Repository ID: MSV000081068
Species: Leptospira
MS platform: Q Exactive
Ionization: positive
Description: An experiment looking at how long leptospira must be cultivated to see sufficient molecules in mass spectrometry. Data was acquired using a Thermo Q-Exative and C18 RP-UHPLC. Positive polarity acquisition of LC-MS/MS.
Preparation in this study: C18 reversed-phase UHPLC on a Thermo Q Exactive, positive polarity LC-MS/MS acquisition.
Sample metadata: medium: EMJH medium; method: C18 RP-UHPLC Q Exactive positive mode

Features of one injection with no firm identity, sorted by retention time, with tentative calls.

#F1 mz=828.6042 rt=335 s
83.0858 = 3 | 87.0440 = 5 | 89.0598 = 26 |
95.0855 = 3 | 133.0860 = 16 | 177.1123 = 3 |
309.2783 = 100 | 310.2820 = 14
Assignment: Tentatively CCCCCCCCC=CCCCCCCCC(=O)OCCOCCOCCOCCOCCOCCOCCOCCOCCOCCOCCOCCO or a related isomer (C42H82O14, [M+NH4]+).
Assigned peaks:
- m/z 87.0440 C4H7O2+
- m/z 89.0598 C4H9O2+
- m/z 133.0860 C6H13O3+
- m/z 309.2783 C20H37O2+
Structure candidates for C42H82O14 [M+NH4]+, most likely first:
- 69% CCCCCCCCC=CCCCCCCCC(=O)OCCOCCOCCOCCOCCOCCOCCOCCOCCOCCOCCOCCO
- 31% none of these

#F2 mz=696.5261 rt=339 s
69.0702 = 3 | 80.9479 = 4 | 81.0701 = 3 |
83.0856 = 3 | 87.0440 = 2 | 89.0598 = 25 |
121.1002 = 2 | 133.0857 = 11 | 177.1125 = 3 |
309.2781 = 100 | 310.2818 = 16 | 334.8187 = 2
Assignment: Tentatively CCCCCCCCC=CCCCCCCCC(=O)OCCOCCOCCOCCOCCOCCOCCOCCOCCO or a related isomer (C36H70O11, [M+NH4]+). Class: Fatty Acyls.
Assigned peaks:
- m/z 89.0598 C4H9O2+
- m/z 133.0857 C6H13O3+
- m/z 309.2781 C20H37O2+
Structure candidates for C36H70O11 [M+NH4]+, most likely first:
- 65% CCCCCCCCC=CCCCCCCCC(=O)OCCOCCOCCOCCOCCOCCOCCOCCOCCO
- 35% none of these

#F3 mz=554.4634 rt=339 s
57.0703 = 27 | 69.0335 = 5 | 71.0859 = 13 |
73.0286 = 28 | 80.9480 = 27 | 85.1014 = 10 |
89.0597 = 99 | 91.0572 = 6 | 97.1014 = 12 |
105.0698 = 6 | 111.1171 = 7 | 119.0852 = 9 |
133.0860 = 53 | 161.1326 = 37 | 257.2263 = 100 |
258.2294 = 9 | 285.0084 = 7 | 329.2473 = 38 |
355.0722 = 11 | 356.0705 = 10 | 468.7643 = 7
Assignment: Ion formula probably C29H64NO8+. The call may need more than this one scan.
Assigned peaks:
- m/z 57.0703 C4H9+
- m/z 69.0335 C4H5O+
- m/z 71.0859 C5H11+
- m/z 73.0286 C3H5O2+
- m/z 85.1014 C6H13+
- m/z 97.1014 C7H13+
- m/z 105.0698 C8H9+
- m/z 111.1171 C8H15+
- m/z 119.0852 C9H11+
- m/z 161.1326 C12H17+
- m/z 257.2263 C19H29+
Structure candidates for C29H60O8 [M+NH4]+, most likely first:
- 12% CCCCCCCCCCOCC(C)OCC(C)OCC(C)OCC(C)OCC(C)OCCOCCO (in silico)
- 88% none of these

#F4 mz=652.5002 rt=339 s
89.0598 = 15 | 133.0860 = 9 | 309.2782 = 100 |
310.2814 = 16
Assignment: Tentatively CCCCCCCCC=CCCCCCCCC(=O)OCCOCCOCCOCCOCCOCCOCCOCCO or a related isomer (C34H66O10, [M+NH4]+). Class: Fatty Acyls.
Assigned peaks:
- m/z 309.2782 C20H37O2+
Structure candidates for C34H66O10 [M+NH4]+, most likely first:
- 59% CCCCCCCCC=CCCCCCCCC(=O)OCCOCCOCCOCCOCCOCCOCCOCCO
- 41% none of these

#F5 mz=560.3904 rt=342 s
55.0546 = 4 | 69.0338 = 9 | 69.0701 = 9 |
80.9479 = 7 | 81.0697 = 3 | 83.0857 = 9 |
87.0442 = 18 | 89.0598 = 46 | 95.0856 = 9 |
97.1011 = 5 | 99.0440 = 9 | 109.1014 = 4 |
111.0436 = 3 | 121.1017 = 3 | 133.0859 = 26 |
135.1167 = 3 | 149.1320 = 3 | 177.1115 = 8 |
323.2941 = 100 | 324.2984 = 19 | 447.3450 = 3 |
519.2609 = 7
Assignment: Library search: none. Formula candidates: C28H54N3O8+ (85% of fragment height). Assuming C28H54N3O8+: fragments: 323.2941 C21H39O2+, 109.1014 C8H13+, 99.0440 C5H7O2+, 97.1011 C7H13+, 95.0856 C7H11+, 87.0442 C4H7O2+, 83.0857 C6H11+, 69.0701 C5H9+, 69.0338 C4H5O+, 55.0546 C4H7+.

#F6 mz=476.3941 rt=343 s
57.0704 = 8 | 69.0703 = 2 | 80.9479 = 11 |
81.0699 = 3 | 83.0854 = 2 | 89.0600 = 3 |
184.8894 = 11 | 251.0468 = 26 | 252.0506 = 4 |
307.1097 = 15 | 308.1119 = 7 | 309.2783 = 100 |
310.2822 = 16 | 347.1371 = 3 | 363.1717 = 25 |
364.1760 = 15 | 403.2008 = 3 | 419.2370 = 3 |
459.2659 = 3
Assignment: Ion formula probably C26H54NO6+. This ion alone may not settle the call. Some main peaks are unassigned, so the spectrum may be mixed.

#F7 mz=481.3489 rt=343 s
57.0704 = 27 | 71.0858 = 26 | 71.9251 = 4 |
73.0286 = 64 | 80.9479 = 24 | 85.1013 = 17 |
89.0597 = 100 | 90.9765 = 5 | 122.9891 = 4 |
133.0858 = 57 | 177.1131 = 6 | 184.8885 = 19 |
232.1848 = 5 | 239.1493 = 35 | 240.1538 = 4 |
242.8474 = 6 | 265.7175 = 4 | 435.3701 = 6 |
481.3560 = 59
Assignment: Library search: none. No formula scored well. Low-mass fragments fit 133.0858 C6H13O3+, 89.0597 C4H9O2+, 85.1013 C6H13+, 73.0286 C3H5O2+, 71.0858 C5H11+, 57.0704 C4H9+.

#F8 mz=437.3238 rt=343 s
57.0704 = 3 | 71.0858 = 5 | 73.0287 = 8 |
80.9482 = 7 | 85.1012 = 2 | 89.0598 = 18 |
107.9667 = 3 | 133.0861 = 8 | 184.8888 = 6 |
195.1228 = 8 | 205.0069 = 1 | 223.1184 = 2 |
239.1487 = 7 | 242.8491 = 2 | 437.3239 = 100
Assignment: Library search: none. Formula candidates: C24H46NaO5+ (58% of fragment height). Low-mass fragments fit 133.0861 C6H13O3+, 89.0598 C4H9O2+, 85.1012 C6H13+, 73.0287 C3H5O2+, 71.0858 C5H11+, 57.0704 C4H9+.

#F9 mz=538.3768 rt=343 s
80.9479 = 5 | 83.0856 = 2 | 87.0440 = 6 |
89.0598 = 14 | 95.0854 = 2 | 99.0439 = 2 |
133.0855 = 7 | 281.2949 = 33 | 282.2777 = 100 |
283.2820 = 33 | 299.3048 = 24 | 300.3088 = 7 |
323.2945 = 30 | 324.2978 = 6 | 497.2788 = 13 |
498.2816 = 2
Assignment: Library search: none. No formula scored well. Low-mass fragments fit 89.0598 C4H9O2+, 87.0440 C4H7O2+.

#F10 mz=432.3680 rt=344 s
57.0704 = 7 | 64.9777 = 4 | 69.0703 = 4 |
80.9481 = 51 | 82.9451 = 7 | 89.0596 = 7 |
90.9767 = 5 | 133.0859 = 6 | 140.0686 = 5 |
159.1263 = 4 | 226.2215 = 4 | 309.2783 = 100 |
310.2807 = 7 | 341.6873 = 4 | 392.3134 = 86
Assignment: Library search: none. No formula scored well. Low-mass fragments fit 133.0859 C6H13O3+, 89.0596 C4H9O2+, 57.0704 C4H9+.

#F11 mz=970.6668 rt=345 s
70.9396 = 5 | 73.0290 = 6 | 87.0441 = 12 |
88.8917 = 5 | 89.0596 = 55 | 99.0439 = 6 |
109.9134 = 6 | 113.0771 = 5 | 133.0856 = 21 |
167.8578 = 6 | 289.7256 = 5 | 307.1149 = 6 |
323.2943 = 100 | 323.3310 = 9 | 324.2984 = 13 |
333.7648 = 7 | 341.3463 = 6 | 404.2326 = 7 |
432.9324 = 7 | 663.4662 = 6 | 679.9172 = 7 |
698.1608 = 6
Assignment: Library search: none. No formula scored well. Low-mass fragments fit 133.0856 C6H13O3+, 99.0439 C5H7O2+, 89.0596 C4H9O2+, 87.0441 C4H7O2+, 73.0290 C3H5O2+.

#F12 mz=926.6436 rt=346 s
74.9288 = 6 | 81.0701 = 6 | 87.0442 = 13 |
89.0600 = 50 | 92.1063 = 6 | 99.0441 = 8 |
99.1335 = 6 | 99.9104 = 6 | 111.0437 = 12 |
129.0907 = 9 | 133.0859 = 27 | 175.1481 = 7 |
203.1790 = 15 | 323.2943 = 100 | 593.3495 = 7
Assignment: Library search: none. No formula scored well. Low-mass fragments fit 133.0859 C6H13O3+, 129.0907 C7H13O2+, 99.0441 C5H7O2+, 89.0600 C4H9O2+, 87.0442 C4H7O2+, 81.0701 C6H9+.

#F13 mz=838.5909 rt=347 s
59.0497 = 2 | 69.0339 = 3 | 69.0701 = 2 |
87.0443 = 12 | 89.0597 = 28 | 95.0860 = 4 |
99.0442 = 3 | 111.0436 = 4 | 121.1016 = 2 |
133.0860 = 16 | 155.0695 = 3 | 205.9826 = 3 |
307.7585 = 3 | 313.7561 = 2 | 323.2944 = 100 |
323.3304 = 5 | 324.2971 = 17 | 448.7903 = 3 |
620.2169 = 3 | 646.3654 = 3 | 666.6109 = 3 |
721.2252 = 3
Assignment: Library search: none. No formula scored well. Low-mass fragments fit 133.0860 C6H13O3+, 89.0597 C4H9O2+, 87.0443 C4H7O2+.

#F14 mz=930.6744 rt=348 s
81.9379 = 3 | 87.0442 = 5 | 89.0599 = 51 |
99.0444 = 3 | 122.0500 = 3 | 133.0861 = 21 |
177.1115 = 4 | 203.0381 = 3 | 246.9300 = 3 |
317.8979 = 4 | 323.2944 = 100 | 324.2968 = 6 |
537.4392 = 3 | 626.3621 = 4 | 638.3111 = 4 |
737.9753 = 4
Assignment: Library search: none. No formula scored well. Low-mass fragments fit 133.0861 C6H13O3+, 89.0599 C4H9O2+, 87.0442 C4H7O2+.

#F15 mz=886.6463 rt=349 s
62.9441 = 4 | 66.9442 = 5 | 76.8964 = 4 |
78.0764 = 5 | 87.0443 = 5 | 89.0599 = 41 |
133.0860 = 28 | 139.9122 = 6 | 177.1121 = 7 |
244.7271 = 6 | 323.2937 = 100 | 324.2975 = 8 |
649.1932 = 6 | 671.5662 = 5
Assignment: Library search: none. No formula scored well. Low-mass fragments fit 133.0860 C6H13O3+, 89.0599 C4H9O2+, 87.0443 C4H7O2+.

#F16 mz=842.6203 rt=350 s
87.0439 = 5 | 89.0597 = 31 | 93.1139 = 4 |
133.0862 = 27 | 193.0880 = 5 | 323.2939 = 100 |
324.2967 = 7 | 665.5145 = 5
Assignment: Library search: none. No formula scored well. Low-mass fragments fit 133.0862 C6H13O3+, 89.0597 C4H9O2+, 87.0439 C4H7O2+.

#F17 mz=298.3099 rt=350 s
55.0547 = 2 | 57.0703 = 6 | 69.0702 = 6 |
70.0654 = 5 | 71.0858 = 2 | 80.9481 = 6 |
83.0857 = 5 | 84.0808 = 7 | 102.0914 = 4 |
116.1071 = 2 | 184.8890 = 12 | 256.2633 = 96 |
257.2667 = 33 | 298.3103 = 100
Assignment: Ion C19H40NO+, likely [M+H]+ of C19H39NO; structure open.
Assigned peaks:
- m/z 57.0703 C4H9+
- m/z 69.0702 C5H9+
- m/z 70.0654 C4H8N+
- m/z 83.0857 C6H11+
- m/z 84.0808 C5H10N+
- m/z 102.0914 C5H12NO+ loss of C14H28
- m/z 256.2633 C16H34NO+ loss of C3H6
- m/z 298.3103 C19H40NO+ precursor

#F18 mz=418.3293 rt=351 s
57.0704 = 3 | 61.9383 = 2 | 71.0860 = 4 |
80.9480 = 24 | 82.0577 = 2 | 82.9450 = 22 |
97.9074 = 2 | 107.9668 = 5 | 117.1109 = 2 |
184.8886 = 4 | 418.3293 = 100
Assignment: Ion formula probably C24H45NNaO3+. This ion alone may not settle the call.

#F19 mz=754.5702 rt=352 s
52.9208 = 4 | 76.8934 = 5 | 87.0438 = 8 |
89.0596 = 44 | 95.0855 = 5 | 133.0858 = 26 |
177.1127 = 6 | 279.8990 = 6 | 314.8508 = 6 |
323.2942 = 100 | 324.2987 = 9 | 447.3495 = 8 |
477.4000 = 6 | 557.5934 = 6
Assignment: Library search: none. No formula scored well. Low-mass fragments fit 133.0858 C6H13O3+, 95.0855 C7H11+, 89.0596 C4H9O2+, 87.0438 C4H7O2+.

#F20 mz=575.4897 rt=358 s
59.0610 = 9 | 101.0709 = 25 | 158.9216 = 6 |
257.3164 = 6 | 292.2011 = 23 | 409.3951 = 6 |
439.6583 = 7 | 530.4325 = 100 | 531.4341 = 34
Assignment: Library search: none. No formula scored well. Neutral losses: C2H7N to 530.4325. Low-mass fragments fit 101.0709 C4H9N2O+, 59.0610 C2H7N2+.

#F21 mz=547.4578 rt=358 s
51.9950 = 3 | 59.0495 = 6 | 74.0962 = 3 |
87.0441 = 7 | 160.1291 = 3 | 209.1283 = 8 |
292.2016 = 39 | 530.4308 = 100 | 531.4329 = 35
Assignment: Ion C32H59N4O3+, likely [M+NH4]+ of C32H55N3O3; structure open.
Assigned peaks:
- m/z 59.0495 C3H7O+
- m/z 87.0441 C4H7O2+
- m/z 209.1283 C11H17N2O2+
- m/z 292.2016 C16H26N3O2+
- m/z 530.4308 C32H56N3O3+ loss of NH3
Structure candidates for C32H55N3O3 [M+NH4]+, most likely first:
- 18% CCCCCCCCCCCCCCCC(=O)Nc1cc(NC(=O)C(C)(C)C)cc(NC(=O)C(C)(C)C)c1 (in silico)
- 82% none of these

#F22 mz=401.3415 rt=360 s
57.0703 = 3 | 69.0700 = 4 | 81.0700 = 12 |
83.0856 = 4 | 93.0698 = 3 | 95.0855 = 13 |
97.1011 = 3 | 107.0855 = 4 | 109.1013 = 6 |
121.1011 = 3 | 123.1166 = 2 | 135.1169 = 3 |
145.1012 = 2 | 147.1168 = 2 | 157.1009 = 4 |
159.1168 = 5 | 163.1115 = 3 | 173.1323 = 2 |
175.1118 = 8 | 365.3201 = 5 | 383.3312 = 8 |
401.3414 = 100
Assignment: [M+H]+ of C27H44O2; probably 7-Oxocholesterol, CC(C)CCCC(C)C1CCC2C3C(=O)C=C4CC(O)CCC4(C)C3CCC12C or a near isomer. Class: Steroids and steroid derivatives.
Assigned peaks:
- m/z 57.0703 C4H9+
- m/z 69.0700 C5H9+
- m/z 81.0700 C6H9+
- m/z 83.0856 C6H11+
- m/z 93.0698 C7H9+
- m/z 95.0855 C7H11+
- m/z 97.1011 C7H13+
- m/z 107.0855 C8H11+
- m/z 109.1013 C8H13+
- m/z 121.1011 C9H13+
- m/z 123.1166 C9H15+
- m/z 135.1169 C10H15+
- m/z 145.1012 C11H13+
- m/z 147.1168 C11H15+
- m/z 157.1009 C12H13+
- m/z 159.1168 C12H15+
- m/z 163.1115 C11H15O+
- m/z 173.1323 C13H17+
- m/z 175.1118 C12H15O+
- m/z 365.3201 C27H41+ loss of 2 H2O
- m/z 383.3312 C27H43O+ loss of H2O
- m/z 401.3414 C27H45O2+ precursor
Structure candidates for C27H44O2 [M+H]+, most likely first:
- 45% 7-Oxocholesterol, CC(C)CCCC(C)C1CCC2C3C(=O)C=C4CC(O)CCC4(C)C3CCC12C
- 6% CC(C)CCCC(C)C1CCC2C3C(=O)C4OC45CCCCC5(C)C3CCC12C
- 4% 7-Dehydrocholesterol 5,6-oxide, CC(C)CCCC(C)C1CCC2C3=CC4OC45CC(O)CCC5(C)C3CCC21C
- 45% none of these
